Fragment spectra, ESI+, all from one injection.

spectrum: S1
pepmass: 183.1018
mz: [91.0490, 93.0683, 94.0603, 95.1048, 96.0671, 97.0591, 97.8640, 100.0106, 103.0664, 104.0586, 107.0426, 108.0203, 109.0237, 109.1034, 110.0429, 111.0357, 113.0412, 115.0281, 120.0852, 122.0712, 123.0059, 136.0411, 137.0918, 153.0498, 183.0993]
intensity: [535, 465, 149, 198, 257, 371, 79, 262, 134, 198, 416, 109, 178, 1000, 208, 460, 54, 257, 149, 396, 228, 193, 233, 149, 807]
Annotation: Ion C10H15O3+, likely [M+H]+ of C10H14O3; structure open. Much of the strong signal is not assigned to this ion. Elutes at 43.6 min.

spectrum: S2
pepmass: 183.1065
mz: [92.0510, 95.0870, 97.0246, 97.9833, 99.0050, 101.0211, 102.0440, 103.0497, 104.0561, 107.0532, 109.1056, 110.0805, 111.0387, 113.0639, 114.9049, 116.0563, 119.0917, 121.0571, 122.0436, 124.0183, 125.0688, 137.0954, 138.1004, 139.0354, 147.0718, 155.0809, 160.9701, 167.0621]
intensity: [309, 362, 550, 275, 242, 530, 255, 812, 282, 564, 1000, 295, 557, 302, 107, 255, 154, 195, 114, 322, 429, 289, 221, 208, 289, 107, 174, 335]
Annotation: Neutral losses: C2H2O3 to 109.1056. Elutes at 45.0 min.

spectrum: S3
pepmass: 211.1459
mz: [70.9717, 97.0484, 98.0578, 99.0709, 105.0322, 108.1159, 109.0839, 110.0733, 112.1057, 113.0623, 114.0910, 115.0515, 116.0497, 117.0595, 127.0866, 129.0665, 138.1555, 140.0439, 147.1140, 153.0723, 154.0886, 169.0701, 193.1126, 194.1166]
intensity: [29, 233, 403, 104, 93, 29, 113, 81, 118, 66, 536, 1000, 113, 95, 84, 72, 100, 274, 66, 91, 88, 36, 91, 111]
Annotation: Formula candidates: C11H19N2O2+ (score 0.47, explains 52%). Neutral losses: NH3 to 194.1166. Elutes at 45.1 min.

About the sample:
Species: Streptomyces
Mass spectrometer: micrOTOF-Q II
Study design: Marine bacteria isolates were grown in A1 liquid medium and extracted with ethyl acetate for molecular networking. Isolates are annotated with insecticidal and cytotoxic activity and origin.
Sample metadata: medium: A1 liquid medium; setting: deep sea; extract: ethyl acetate; method: C18 reverse phase, ESI positive, micrOTOF-Q II; material: bacterial culture extract; insecticidal activity class: C
Title: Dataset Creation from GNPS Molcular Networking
